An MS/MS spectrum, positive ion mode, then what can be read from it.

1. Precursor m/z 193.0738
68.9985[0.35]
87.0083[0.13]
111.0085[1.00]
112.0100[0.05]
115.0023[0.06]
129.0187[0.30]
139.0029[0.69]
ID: No formula scored well. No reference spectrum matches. RT = 17 s

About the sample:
Source given for the study: food metagenome
MS platform: maXis
Method: dilution 1x
Material: dried lemon
Project: GFOP - subsets - Qemistree
